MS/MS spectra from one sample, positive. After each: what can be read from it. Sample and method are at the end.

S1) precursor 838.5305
• 67.055 78 C5H7+
• 69.071 47 C5H9+
• 79.055 79 C6H7+
• 81.070 76 C6H9+
• 91.055 70 C7H7+
• 93.070 68 C7H9+
• 95.086 47 C7H11+
• 105.070 76 C8H9+
• 107.086 41 C8H11+
• 119.086 54 C9H11+
• 131.085 38 C10H11+
• 133.101 38 C10H13+
• 145.101 27 C11H13+
• 147.117 29 C11H15+
• 291.195 100 C18H27O3+
• 333.241 27
• 365.232 27 C21H33O5+
• 623.430 56
Which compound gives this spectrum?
Ion formula probably C45H76NO13+. CE 27.5.

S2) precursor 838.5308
• 67.055 61 C5H7+
• 69.071 43 C5H9+
• 79.055 59 C6H7+
• 81.070 80 C6H9+
• 91.055 75 C7H7+
• 93.070 61 C7H9+
• 95.086 48 C7H11+
• 97.065 30 C6H9O+
• 105.070 89 C8H9+
• 107.086 37 C8H11+
• 117.070 26 C9H9+
• 119.086 48 C9H11+
• 131.085 28 C10H11+
• 133.101 49 C10H13+
• 275.200 50 C18H27O2+
• 349.237 33 C21H33O4+
• 543.367 100 C33H51O6+
• 623.430 30
What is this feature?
Ion formula probably C45H76NO13+. CE 27.5.

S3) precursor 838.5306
• 67.055 90 C5H7+
• 69.071 41 C5H9+
• 79.055 81 C6H7+
• 81.070 100 C6H9+
• 83.050 45 C5H7O+
• 91.055 89 C7H7+
• 93.070 88 C7H9+
• 95.086 63 C7H11+
• 105.070 85 C8H9+
• 107.086 44 C8H11+
• 117.070 34 C9H9+
• 119.086 54 C9H11+
• 133.101 37 C10H13+
• 275.200 34 C18H27O2+
• 335.257 45
• 543.367 32 C33H51O6+
• 623.430 40
• 641.439 41
Identity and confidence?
Ion formula probably C45H76NO13+. CE 27.5.

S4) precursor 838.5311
• 67.055 70 C5H7+
• 79.055 67 C6H7+
• 81.070 64 C6H9+
• 91.055 56 C7H7+
• 93.070 59 C7H9+
• 95.049 67 C6H7O+
• 95.086 37 C7H11+
• 105.070 60 C8H9+
• 107.086 41 C8H11+
• 109.065 69 C7H9O+
• 113.060 32 C6H9O2+
• 117.070 31 C9H9+
• 119.086 38 C9H11+
• 131.086 39 C10H11+
• 133.101 33 C10H13+
• 135.080 44 C9H11O+
• 291.195 55 C18H27O3+
• 623.430 100
What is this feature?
Ion formula probably C45H76NO13+. CE 27.5.

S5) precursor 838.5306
• 67.055 59 C5H7+
• 69.071 46 C5H9+
• 79.055 56 C6H7+
• 81.070 81 C6H9+
• 91.055 76 C7H7+
• 93.070 57 C7H9+
• 95.086 44 C7H11+
• 97.065 27 C6H9O+
• 105.070 100 C8H9+
• 107.049 26 C7H7O+
• 107.086 30 C8H11+
• 119.086 56 C9H11+
• 131.085 31 C10H11+
• 133.101 46 C10H13+
• 275.200 62 C18H27O2+
• 349.237 41 C21H33O4+
• 543.367 73 C33H51O6+
• 623.430 37
What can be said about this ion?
Ion formula probably C45H76NO13+. CE 27.5.

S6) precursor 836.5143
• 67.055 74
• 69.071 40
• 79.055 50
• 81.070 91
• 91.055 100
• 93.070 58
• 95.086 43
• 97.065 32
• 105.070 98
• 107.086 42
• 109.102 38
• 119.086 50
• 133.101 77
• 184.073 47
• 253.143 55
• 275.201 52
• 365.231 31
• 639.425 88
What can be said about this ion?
Low-mass fragments fit 133.101 C10H13+, 119.086 C9H11+, 109.102 C8H13+, 107.086 C8H11+, 105.070 C8H9+, 97.065 C6H9O+, 95.086 C7H11+, 93.070 C7H9+, 91.055 C7H7+, 81.070 C6H9+, 79.055 C6H7+. Often a marker: 91.055 (benzyl or tropylium); isomers are possible. CE 27.5.

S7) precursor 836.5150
• 67.055 44 C5H7+
• 69.071 40 C5H9+
• 79.055 38 C6H7+
• 81.070 43 C6H9+
• 91.055 48 C7H7+
• 93.070 37 C7H9+
• 95.086 32 C7H11+
• 97.065 22 C6H9O+
• 105.070 62 C8H9+
• 107.086 20 C8H11+
• 119.086 33 C9H11+
• 131.085 23 C10H11+
• 133.101 29 C10H13+
• 275.200 41 C18H27O2+
• 291.195 38 C18H27O3+
• 349.237 22 C21H33O4+
• 365.231 21
• 639.424 100 C39H59O7+
What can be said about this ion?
Likely formula C45H70O13 ([M+NH4]+, ion C45H74NO13+). CE 27.5.

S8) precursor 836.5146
• 67.055 42 C5H7+
• 79.055 55 C6H7+
• 81.070 45 C6H9+
• 83.050 29 C5H7O+
• 91.055 71 C7H7+
• 93.070 51 C7H9+
• 95.086 38 C7H11+
• 105.070 71 C8H9+
• 107.049 37 C7H7O+
• 107.086 32 C8H11+
• 117.070 29 C9H9+
• 119.085 48 C9H11+
• 131.085 34 C10H11+
• 133.101 32 C10H13+
• 145.101 23 C11H13+
• 159.117 20 C12H15+
• 621.415 100
• 639.426 29 C39H59O7+
Identity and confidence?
Likely formula C45H70O13 ([M+NH4]+, ion C45H74NO13+). CE 27.5.

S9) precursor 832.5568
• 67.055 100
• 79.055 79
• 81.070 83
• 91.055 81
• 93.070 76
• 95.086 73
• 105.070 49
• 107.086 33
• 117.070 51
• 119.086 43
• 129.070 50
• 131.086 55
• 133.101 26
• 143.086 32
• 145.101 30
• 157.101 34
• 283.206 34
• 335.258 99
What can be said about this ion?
Low-mass fragments fit 157.101 C12H13+, 145.101 C11H13+, 143.086 C11H11+, 133.101 C10H13+, 131.086 C10H11+, 129.070 C10H9+, 119.086 C9H11+, 117.070 C9H9+, 107.086 C8H11+, 105.070 C8H9+, 95.086 C7H11+, 93.070 C7H9+, 91.055 C7H7+, 81.070 C6H9+, 79.055 C6H7+. Often a marker: 91.055 (benzyl or tropylium); isomers are possible. CE 27.5.

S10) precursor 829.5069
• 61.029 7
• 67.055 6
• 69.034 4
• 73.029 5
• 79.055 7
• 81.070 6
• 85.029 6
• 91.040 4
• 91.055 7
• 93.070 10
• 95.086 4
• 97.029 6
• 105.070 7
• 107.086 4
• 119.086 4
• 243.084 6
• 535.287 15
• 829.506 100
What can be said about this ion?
Low-mass fragments fit 119.086 C9H11+, 107.086 C8H11+, 105.070 C8H9+, 97.029 C5H5O2+, 95.086 C7H11+, 93.070 C7H9+, 91.055 C7H7+, 91.040 C3H7O3+, 85.029 C4H5O2+, 81.070 C6H9+, 79.055 C6H7+. Often a marker: 91.055 (benzyl or tropylium); isomers are possible. CE 27.5.

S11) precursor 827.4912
• 61.029 9 C2H5O2+
• 67.055 17 C5H7+
• 69.034 5 C4H5O+
• 69.071 7 C5H9+
• 73.029 4 C3H5O2+
• 79.055 11 C6H7+
• 81.070 19 C6H9+
• 85.029 8 C4H5O2+
• 91.040 4 C3H7O3+
• 91.055 10 C7H7+
• 93.070 11 C7H9+
• 95.086 12 C7H11+
• 97.029 7 C5H5O2+
• 105.070 6 C8H9+
• 107.086 7 C8H11+
• 519.298 6
• 809.468 6
• 827.490 100 precursor
Best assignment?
Likely formula C45H72O12 ([M+Na]+, ion C45H72NaO12+). CE 27.5.

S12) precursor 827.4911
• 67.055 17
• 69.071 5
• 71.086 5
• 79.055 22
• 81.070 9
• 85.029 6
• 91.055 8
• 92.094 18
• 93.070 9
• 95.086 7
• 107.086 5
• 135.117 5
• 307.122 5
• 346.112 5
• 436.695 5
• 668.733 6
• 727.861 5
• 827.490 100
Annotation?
Low-mass fragments fit 135.117 C10H15+, 107.086 C8H11+, 95.086 C7H11+, 93.070 C7H9+, 91.055 C7H7+, 81.070 C6H9+, 79.055 C6H7+. Often a marker: 91.055 (benzyl or tropylium); isomers are possible. CE 27.5.

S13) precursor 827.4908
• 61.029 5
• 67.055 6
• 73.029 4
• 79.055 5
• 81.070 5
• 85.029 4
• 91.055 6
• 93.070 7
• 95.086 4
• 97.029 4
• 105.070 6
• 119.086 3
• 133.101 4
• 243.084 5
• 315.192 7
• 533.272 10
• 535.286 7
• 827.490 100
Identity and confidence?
Low-mass fragments fit 133.101 C10H13+, 119.086 C9H11+, 105.070 C8H9+, 97.029 C5H5O2+, 95.086 C7H11+, 93.070 C7H9+, 91.055 C7H7+, 85.029 C4H5O2+, 81.070 C6H9+, 79.055 C6H7+, 73.029 C3H5O2+. Often a marker: 91.055 (benzyl or tropylium); isomers are possible. CE 27.5.

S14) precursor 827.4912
• 61.029 6 C2H5O2+
• 67.055 7 C5H7+
• 69.034 5 C4H5O+
• 73.029 5 C3H5O2+
• 79.055 8 C6H7+
• 81.071 10 C6H9+
• 85.029 7 C4H5O2+
• 91.039 3 C3H7O3+
• 91.055 2 C7H7+
• 93.070 8 C7H9+
• 95.086 7 C7H11+
• 97.029 6 C5H5O2+
• 107.086 5 C8H11+
• 121.101 3 C9H13+
• 331.189 6 C18H28NaO4+
• 519.294 6
• 549.271 5 C29H41O10+
• 827.491 100 precursor
Identity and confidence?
Likely formula C45H72O12 ([M+Na]+, ion C45H72NaO12+). CE 27.5.

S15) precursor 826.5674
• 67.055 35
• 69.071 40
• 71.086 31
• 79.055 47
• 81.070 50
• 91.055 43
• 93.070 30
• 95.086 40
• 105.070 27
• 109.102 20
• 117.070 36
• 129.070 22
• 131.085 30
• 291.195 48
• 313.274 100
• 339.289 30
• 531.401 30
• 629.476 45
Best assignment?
Low-mass fragments fit 131.085 C10H11+, 129.070 C10H9+, 117.070 C9H9+, 109.102 C8H13+, 105.070 C8H9+, 95.086 C7H11+, 93.070 C7H9+, 91.055 C7H7+, 81.070 C6H9+, 79.055 C6H7+, 71.086 C5H11+. Often a marker: 91.055 (benzyl or tropylium); isomers are possible. CE 27.5.

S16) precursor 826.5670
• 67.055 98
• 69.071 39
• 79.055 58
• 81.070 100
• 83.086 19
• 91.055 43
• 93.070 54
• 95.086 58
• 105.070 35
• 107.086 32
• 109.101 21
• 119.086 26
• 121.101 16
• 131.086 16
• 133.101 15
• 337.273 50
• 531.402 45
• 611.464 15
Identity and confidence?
Low-mass fragments fit 133.101 C10H13+, 131.086 C10H11+, 121.101 C9H13+, 119.086 C9H11+, 109.101 C8H13+, 107.086 C8H11+, 105.070 C8H9+, 95.086 C7H11+, 93.070 C7H9+, 91.055 C7H7+, 81.070 C6H9+, 79.055 C6H7+. Often a marker: 91.055 (benzyl or tropylium); isomers are possible. CE 27.5.

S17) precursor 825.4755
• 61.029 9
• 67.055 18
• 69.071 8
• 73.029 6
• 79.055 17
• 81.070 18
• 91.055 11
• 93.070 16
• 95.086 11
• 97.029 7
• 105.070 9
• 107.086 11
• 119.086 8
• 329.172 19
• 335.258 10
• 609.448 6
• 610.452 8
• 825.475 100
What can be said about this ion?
Low-mass fragments fit 119.086 C9H11+, 107.086 C8H11+, 105.070 C8H9+, 97.029 C5H5O2+, 95.086 C7H11+, 93.070 C7H9+, 91.055 C7H7+, 81.070 C6H9+, 79.055 C6H7+, 73.029 C3H5O2+. Often a marker: 91.055 (benzyl or tropylium); isomers are possible. CE 27.5.

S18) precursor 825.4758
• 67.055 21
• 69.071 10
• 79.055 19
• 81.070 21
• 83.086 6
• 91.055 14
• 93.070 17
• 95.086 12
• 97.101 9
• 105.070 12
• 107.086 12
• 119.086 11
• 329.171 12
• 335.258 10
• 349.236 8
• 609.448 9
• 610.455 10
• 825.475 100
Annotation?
Low-mass fragments fit 119.086 C9H11+, 107.086 C8H11+, 105.070 C8H9+, 97.101 C7H13+, 95.086 C7H11+, 93.070 C7H9+, 91.055 C7H7+, 83.086 C6H11+, 81.070 C6H9+, 79.055 C6H7+. Often a marker: 91.055 (benzyl or tropylium); isomers are possible. CE 27.5.

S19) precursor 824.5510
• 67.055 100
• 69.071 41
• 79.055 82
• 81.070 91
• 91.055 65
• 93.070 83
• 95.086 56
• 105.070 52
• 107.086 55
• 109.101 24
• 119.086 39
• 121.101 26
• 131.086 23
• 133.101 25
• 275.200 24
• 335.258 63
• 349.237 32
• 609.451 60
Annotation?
Low-mass fragments fit 133.101 C10H13+, 131.086 C10H11+, 121.101 C9H13+, 119.086 C9H11+, 109.101 C8H13+, 107.086 C8H11+, 105.070 C8H9+, 95.086 C7H11+, 93.070 C7H9+, 91.055 C7H7+, 81.070 C6H9+, 79.055 C6H7+. Often a marker: 91.055 (benzyl or tropylium); isomers are possible. CE 27.5.

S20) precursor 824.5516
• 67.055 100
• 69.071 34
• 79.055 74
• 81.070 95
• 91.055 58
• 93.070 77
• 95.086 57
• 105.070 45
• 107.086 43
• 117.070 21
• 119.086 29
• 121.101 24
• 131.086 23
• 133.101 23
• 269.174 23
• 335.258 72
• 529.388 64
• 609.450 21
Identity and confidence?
Low-mass fragments fit 133.101 C10H13+, 131.086 C10H11+, 121.101 C9H13+, 119.086 C9H11+, 117.070 C9H9+, 107.086 C8H11+, 105.070 C8H9+, 95.086 C7H11+, 93.070 C7H9+, 91.055 C7H7+, 81.070 C6H9+, 79.055 C6H7+. Often a marker: 91.055 (benzyl or tropylium); isomers are possible. CE 27.5.

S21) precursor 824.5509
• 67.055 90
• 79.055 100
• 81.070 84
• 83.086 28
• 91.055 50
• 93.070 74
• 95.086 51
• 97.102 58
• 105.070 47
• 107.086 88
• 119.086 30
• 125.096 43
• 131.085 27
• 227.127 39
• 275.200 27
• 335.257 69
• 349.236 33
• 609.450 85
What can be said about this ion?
Low-mass fragments fit 131.085 C10H11+, 125.096 C8H13O+, 119.086 C9H11+, 107.086 C8H11+, 105.070 C8H9+, 97.102 C7H13+, 95.086 C7H11+, 93.070 C7H9+, 91.055 C7H7+, 83.086 C6H11+, 81.070 C6H9+, 79.055 C6H7+. Often a marker: 91.055 (benzyl or tropylium); isomers are possible. CE 27.5.

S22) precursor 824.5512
• 67.055 63 C5H7+
• 69.071 22 C5H9+
• 79.055 59 C6H7+
• 81.070 60 C6H9+
• 91.055 62 C7H7+
• 93.070 69 C7H9+
• 95.086 43 C7H11+
• 105.070 69 C8H9+
• 107.086 31 C8H11+
• 117.070 36 C9H9+
• 119.086 50 C9H11+
• 121.101 21 C9H13+
• 131.085 38 C10H11+
• 133.101 23 C10H13+
• 143.085 23 C11H11+
• 145.101 30 C11H13+
• 147.116 21 C11H15+
• 609.451 100
What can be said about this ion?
Ion formula probably C45H78NO12+. CE 27.5.

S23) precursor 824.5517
• 67.055 63 C5H7+
• 79.055 56 C6H7+
• 81.070 58 C6H9+
• 91.055 54 C7H7+
• 93.070 75 C7H9+
• 95.086 45 C7H11+
• 105.070 56 C8H9+
• 107.086 36 C8H11+
• 119.086 38 C9H11+
• 121.101 27 C9H13+
• 133.101 31 C10H13+
• 135.116 23 C10H15+
• 179.143 43 C12H19O+
• 259.205 21
• 277.215 27
• 333.242 25 C21H33O3+
• 351.252 24 C21H35O4+
• 609.451 100
What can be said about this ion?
Ion formula probably C45H78NO12+. CE 27.5.

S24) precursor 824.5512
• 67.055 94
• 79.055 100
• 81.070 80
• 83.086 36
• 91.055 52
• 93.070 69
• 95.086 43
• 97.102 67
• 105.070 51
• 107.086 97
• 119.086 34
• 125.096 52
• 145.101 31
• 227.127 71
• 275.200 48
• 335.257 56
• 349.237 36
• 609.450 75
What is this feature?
Low-mass fragments fit 145.101 C11H13+, 125.096 C8H13O+, 119.086 C9H11+, 107.086 C8H11+, 105.070 C8H9+, 97.102 C7H13+, 95.086 C7H11+, 93.070 C7H9+, 91.055 C7H7+, 83.086 C6H11+, 81.070 C6H9+, 79.055 C6H7+. Often a marker: 91.055 (benzyl or tropylium); isomers are possible. CE 27.5.

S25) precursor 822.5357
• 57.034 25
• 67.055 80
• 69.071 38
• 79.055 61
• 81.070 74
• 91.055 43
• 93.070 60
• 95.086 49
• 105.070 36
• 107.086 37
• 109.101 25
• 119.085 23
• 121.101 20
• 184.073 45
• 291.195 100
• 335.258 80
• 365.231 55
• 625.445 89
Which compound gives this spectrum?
Low-mass fragments fit 121.101 C9H13+, 119.085 C9H11+, 109.101 C8H13+, 107.086 C8H11+, 105.070 C8H9+, 95.086 C7H11+, 93.070 C7H9+, 91.055 C7H7+, 81.070 C6H9+, 79.055 C6H7+. Often a marker: 91.055 (benzyl or tropylium); isomers are possible. CE 27.5.

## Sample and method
Study organism: Alsophila spinulosa
Instrument: Q Exactive
Title: Reference metabolome of Alsophila spinulosa, several tissues, redundant spectra removed
